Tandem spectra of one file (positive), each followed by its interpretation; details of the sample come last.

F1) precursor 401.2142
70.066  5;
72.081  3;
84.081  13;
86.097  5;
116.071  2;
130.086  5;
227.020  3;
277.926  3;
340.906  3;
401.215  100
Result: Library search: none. No confident formula. By mass alone: 130.086 C6H12NO2+, 116.071 C5H10NO2+, 86.097 C5H12N+, 84.081 C5H10N+, 72.081 C4H10N+, 70.066 C4H8N+. Often a marker: 86.097 (leucine or isoleucine immonium), 84.081 (lysine or pipecolate immonium), 70.066 (proline immonium); isomers are possible. tR 2.8 min.

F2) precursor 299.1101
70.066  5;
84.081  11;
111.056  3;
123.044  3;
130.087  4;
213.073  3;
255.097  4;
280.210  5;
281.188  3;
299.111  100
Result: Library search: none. No confident formula. By mass alone: 130.087 C6H12NO2+, 84.081 C5H10N+, 70.066 C4H8N+. Often a marker: 84.081 (lysine or pipecolate immonium), 70.066 (proline immonium); isomers are possible. tR 2.8 min.

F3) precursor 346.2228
60.081  5 <C3H10N+>;
73.029  8 <C3H5O2+>;
86.097  5 <C5H12N+>;
104.107  6 <C5H14NO+>;
160.097  6 <C7H14NO3+>;
204.065  13;
205.068  5;
241.144  6 <C13H21O4+>;
311.092  8;
346.223  100 <C17H32NO6+ (precursor)>
Result: Best ion formula, uncertain: C17H32NO6+. This scan alone may not settle the call. (p = 0.75). tR 2.8 min.

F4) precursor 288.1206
67.055  4 <C5H7+>;
79.054  5 <C6H7+>;
81.070  5 <C6H9+>;
84.081  10 <C5H10N+>;
93.070  5 <C7H9+>;
97.065  24 <C6H9O+>;
159.080  4 <C11H11O+>;
170.060  5 <C11H8NO+>;
195.138  5 <C12H19O2+ (loss of C2NNaO2)>;
288.120  100 <C14H19NNaO4+ (precursor)>
Result: Best ion formula, uncertain: C14H19NNaO4+. This scan alone may not settle the call. (p = 0.73). tR 2.9 min.
Ranked candidates for C14H19NO4 [M+Na]+: (4-nitrophenyl) octanoate, CCCCCCCC(=O)Oc1ccc([N+](=O)[O-])cc1 (0.18) | CNC(=O)CC(C(=O)O)c1ccc(OC(C)C)cc1 (0.04) | something else (0.78)

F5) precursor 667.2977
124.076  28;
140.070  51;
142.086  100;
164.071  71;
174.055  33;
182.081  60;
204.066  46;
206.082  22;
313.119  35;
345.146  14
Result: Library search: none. No confident formula. By mass alone: 142.086 C7H12NO2+, 124.076 C7H10NO+. tR 2.9 min.

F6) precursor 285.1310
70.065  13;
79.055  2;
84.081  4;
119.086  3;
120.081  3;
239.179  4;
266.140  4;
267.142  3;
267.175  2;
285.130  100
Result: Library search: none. No confident formula. By mass alone: 120.081 C8H10N+, 119.086 C9H11+, 84.081 C5H10N+, 79.055 C6H7+, 70.065 C4H8N+. Often a marker: 120.081 (phenylalanine immonium), 84.081 (lysine or pipecolate immonium), 70.065 (proline immonium); isomers are possible. tR 2.9 min.

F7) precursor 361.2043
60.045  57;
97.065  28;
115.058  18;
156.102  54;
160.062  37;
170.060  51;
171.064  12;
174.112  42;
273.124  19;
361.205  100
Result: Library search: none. No confident formula. By mass alone: 160.062 C7H6N5+, 156.102 C8H14NO2+, 97.065 C6H9O+, 60.045 C2H6NO+. tR 2.9 min.

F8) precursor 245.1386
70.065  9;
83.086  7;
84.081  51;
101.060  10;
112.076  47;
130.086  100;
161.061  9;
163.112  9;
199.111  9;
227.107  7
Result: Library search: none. No confident formula. By mass alone: 112.076 C6H10NO+, 101.060 C5H9O2+, 84.081 C5H10N+, 83.086 C6H11+, 70.065 C4H8N+. Often a marker: 84.081 (lysine or pipecolate immonium); isomers are possible. tR 2.9 min.

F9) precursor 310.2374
69.070  6 <C5H9+>;
70.065  6 <C4H8N+>;
81.070  14 <C6H9+>;
83.049  6 <C5H7O+>;
84.081  7 <C5H10N+>;
109.065  8 <C7H9O+>;
136.076  6 <C8H10NO+>;
225.109  6;
265.086  8;
310.238  100 <C18H32NO3+ (precursor)>
Result: Best ion formula, uncertain: C18H32NO3+. (p = 0.80). tR 2.9 min.

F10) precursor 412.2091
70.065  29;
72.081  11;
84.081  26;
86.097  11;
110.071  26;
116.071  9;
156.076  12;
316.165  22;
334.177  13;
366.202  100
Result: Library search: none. Ranked ion formulas (unconfirmed): C19H30N3O7+ (score 0.30, explains 91%); C20H34N3O2S2+ (score 0.17, explains 91%). By mass alone: 156.076 C6H10N3O2+, 116.071 C5H10NO2+, 110.071 C5H8N3+, 86.097 C5H12N+, 84.081 C5H10N+, 72.081 C4H10N+, 70.065 C4H8N+. Often a marker: 110.071 (histidine immonium), 84.081 (lysine or pipecolate immonium), 70.065 (proline immonium); isomers are possible. tR 2.9 min.

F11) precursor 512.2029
70.066  23 <C4H8N+>;
140.071  26 <C7H10NO2+>;
148.076  37 <C9H10NO+>;
267.112  23;
287.138  43 <C16H19N2O3+>;
299.139  27 <C17H19N2O3+>;
327.133  100 <C18H19N2O4+>;
339.099  50 <C18H15N2O5+>;
353.113  24 <C19H17N2O5+>;
371.123  50 <C19H19N2O6+>
Result: Best ion formula, uncertain: C26H30N3O8+. (p = 0.75). tR 2.9 min.

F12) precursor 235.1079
147.092  17 <C9H11N2+ (loss of C3H4O3)>;
161.107  5 <C10H13N2+ (loss of C2H2O3)>;
173.071  5 <C10H9N2O+ (loss of C2H6O2)>;
189.102  15 <C11H13N2O+ (loss of CH2O2)>;
191.081  68 <C10H11N2O2+ (loss of C2H4O)>;
192.085  3;
207.113  2;
217.097  89 <C12H13N2O2+ (loss of H2O)>;
218.100  4;
235.108  100 <C12H15N2O3+ (precursor)>
Result: [M+H]+ of C12H14N2O3; best candidate, uncertain: 4-(2-hydroxyethyl)-6,7-dimethyl-1H-quinoxaline-2,3-dione, Cc1cc2[nH]c(=O)c(=O)n(CCO)c2cc1C. (p = 0.56). tR 2.9 min.
Ranked candidates for C12H14N2O3 [M+H]+: 4-(2-hydroxyethyl)-6,7-dimethyl-1H-quinoxaline-2,3-dione, Cc1cc2[nH]c(=O)c(=O)n(CCO)c2cc1C (0.56) | something else (0.44)

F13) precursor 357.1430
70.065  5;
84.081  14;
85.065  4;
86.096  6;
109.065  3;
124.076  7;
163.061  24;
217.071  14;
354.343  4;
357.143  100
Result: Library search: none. No confident formula. By mass alone: 124.076 C7H10NO+, 109.065 C7H9O+, 86.096 C5H12N+, 85.065 C5H9O+, 84.081 C5H10N+, 70.065 C4H8N+. Often a marker: 86.096 (leucine or isoleucine immonium), 84.081 (lysine or pipecolate immonium), 70.065 (proline immonium); isomers are possible. tR 2.9 min.

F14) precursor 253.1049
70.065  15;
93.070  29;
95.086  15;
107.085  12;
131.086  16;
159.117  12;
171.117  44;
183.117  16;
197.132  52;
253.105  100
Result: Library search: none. No confident formula. By mass alone: 107.085 C8H11+, 95.086 C7H11+, 93.070 C7H9+, 70.065 C4H8N+. Often a marker: 70.065 (proline immonium); isomers are possible. tR 2.9 min.

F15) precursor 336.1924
70.065  3 <C4H8N+>;
84.081  8 <C5H10N+>;
133.032  3;
148.051  3 <C7H6N3O+>;
166.086  8 <C9H12NO2+>;
167.090  2;
194.081  3 <C10H12NO3+>;
204.124  3 <C9H18NO4+>;
290.186  45 <C16H24N3O2+ (loss of CH2O2)>;
336.191  100 <C17H26N3O4+ (precursor)>
Result: C17H26N3O4+; most likely C17H25N3O4 as [M+H]+. No structure assigned. This scan alone may not settle the call. (p = 0.70). tR 2.9 min.
Ranked candidates for C17H25N3O4 [M+H]+: Ile-Gly-Phe, CCC(C)C(N)C(=O)NCC(=O)NC(Cc1ccccc1)C(=O)O (0.37) | Leu-Gly-Phe, CC(C)CC(N)C(=O)NCC(=O)NC(Cc1ccccc1)C(=O)O (0.10) | something else (0.53)

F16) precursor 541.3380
70.066  3;
84.081  3;
100.076  100 <C5H10NO+>;
112.112  3;
171.149  31 <C9H19N2O+>;
205.134  4;
206.118  51 <C12H16NO2+>;
277.191  10 <C16H25N2O2+>;
425.242  3;
541.338  66 <C30H45N4O5+ (precursor)>
Result: C30H45N4O5+; most likely C30H44N4O5 as [M+H]+. No structure assigned. Likely class: Phenols. (p = 0.83). tR 2.9 min.
Ranked candidates for C30H44N4O5 [M+H]+: CC(=O)NCCCNCCCCN(CCCNC(=O)CCc1ccc(O)cc1)C(=O)CCc1ccc(O)cc1 (in silico) (0.20) | something else (0.80)

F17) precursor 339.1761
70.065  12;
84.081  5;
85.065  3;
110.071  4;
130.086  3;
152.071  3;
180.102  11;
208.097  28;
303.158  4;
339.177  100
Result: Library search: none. Ranked ion formulas (unconfirmed): C13H27N2O8+ (score 0.65, explains 85%). Assuming C13H27N2O8+: fragments: 208.097 C11H14NO3+, 180.102 C10H14NO2+, 152.071 C8H10NO2+, 130.086 C6H12NO2+, 85.065 C5H9O+, 84.081 C5H10N+, 70.065 C4H8N+. tR 2.9 min.

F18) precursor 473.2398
70.065  9 <C4H8N+>;
72.081  20 <C4H10N+>;
84.081  26 <C5H10N+>;
86.096  10 <C5H12N+>;
114.103  21 <C5H12N3+>;
115.087  24 <C5H11N2O+>;
116.071  8 <C5H10NO2+>;
271.202  9 <C14H27N2O3+>;
368.185  8;
473.240  100 <C24H33N4O6+ (precursor)>
Result: C24H33N4O6+; most likely C24H32N4O6 as [M+H]+. No structure assigned. This scan alone may not settle the call. (p = 0.72). tR 2.9 min.

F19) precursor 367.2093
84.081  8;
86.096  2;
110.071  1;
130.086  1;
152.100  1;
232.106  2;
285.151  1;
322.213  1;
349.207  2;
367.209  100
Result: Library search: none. No confident formula. By mass alone: 110.071 C5H8N3+, 86.096 C5H12N+, 84.081 C5H10N+. Often a marker: 110.071 (histidine immonium), 86.096 (leucine or isoleucine immonium), 84.081 (lysine or pipecolate immonium); isomers are possible. tR 3.0 min.

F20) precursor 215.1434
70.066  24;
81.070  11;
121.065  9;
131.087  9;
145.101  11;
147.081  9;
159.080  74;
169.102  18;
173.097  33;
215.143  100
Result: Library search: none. No confident formula. Precursor loses C3H6 to 173.097, C2H6O to 169.102, C4H8 to 159.080, C5H8 to 147.081. By mass alone: 145.101 C11H13+, 121.065 C8H9O+, 81.070 C6H9+. tR 3.0 min.

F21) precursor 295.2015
55.055  7 <C4H7+>;
72.081  7 <C4H10N+>;
84.081  25 <C5H10N+>;
101.060  18 <C5H9O2+>;
137.046  24;
195.149  28 <C11H19N2O+>;
248.165  6 <C15H22NO2+ (loss of CH5NO)>;
249.163  17;
277.139  12;
295.201  100 <C16H27N2O3+ (precursor)>
Result: Best ion formula, uncertain: C16H27N2O3+. (p = 0.58). tR 3.0 min.

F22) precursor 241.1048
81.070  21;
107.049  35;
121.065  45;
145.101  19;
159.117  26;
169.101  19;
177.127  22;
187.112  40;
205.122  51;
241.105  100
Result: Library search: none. No confident formula. By mass alone: 169.101 C13H13+, 81.070 C6H9+. tR 3.0 min.

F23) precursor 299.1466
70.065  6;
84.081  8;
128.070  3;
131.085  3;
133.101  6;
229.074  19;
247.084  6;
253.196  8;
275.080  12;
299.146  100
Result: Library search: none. No confident formula. By mass alone: 133.101 C10H13+, 131.085 C10H11+, 84.081 C5H10N+, 70.065 C4H8N+. Often a marker: 84.081 (lysine or pipecolate immonium), 70.065 (proline immonium); isomers are possible. tR 3.0 min.

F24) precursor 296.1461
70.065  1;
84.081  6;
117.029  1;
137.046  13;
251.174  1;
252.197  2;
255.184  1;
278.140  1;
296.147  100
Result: Best ion formula, uncertain: C19H22NS+. This scan alone may not settle the call. tR 3.0 min.

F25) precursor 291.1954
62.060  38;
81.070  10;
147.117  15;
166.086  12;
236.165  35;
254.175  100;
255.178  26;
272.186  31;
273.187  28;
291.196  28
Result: Best ion formula, uncertain: C18H27O3+. Much of the strong signal is not assigned to this ion. tR 3.0 min.

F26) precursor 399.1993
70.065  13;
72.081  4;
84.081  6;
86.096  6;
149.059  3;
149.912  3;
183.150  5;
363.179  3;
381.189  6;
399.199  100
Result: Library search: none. No confident formula. Precursor loses H2O to 381.189, 2 H2O to 363.179. By mass alone: 86.096 C5H12N+, 84.081 C5H10N+, 72.081 C4H10N+, 70.065 C4H8N+. Often a marker: 86.096 (leucine or isoleucine immonium), 84.081 (lysine or pipecolate immonium), 70.065 (proline immonium); isomers are possible. tR 3.0 min.

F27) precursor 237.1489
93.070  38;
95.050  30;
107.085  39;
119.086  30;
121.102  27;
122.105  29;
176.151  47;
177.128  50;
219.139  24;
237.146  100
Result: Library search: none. No confident formula. Precursor loses H2O to 219.139, C2H4O2 to 177.128. By mass alone: 121.102 C9H13+, 119.086 C9H11+, 107.085 C8H11+, 95.050 C6H7O+, 93.070 C7H9+. tR 3.0 min.

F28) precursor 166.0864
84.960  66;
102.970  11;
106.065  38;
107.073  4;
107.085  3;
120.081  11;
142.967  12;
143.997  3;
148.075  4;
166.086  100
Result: C9H12NO2+; most likely C9H11NO2 as [M+H]+. No structure assigned. tR 3.0 min.

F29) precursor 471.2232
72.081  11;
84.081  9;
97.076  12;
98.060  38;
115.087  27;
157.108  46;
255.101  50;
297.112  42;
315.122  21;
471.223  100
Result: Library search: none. Ranked ion formulas (unconfirmed): C24H31N4O6+ (score 0.13, explains 100%). By mass alone: 157.108 C6H13N4O+, 115.087 C5H11N2O+, 98.060 C5H8NO+, 97.076 C5H9N2+, 84.081 C5H10N+, 72.081 C4H10N+. Often a marker: 84.081 (lysine or pipecolate immonium); isomers are possible. tR 3.0 min.

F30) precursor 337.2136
55.055  17 <C4H7+>;
59.050  3 <C3H7O+>;
83.049  10 <C5H7O+>;
84.081  3 <C5H10N+>;
101.060  31 <C5H9O2+>;
191.154  7 <C12H19N2+>;
219.149  42 <C13H19N2O+>;
220.152  2;
237.160  15 <C13H21N2O2+>;
337.212  100 <C18H29N2O4+ (precursor)>
Result: Best ion formula, uncertain: C18H29N2O4+. This scan alone may not settle the call. (p = 0.66). tR 3.0 min.

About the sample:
Organism or sample type: Mus musculus
Acquired on: Q Exactive
Method: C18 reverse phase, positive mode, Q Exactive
Latitude and longitude as deposited: 42.06 N, 87.67 W
Strain: C57BL/6N
Extract: methanol-water (1:1)
Treatment: MV
Time: surgery
Sleep: sleep deprivation
Material: stool
Project: ONR Primary - Stool
MassIVE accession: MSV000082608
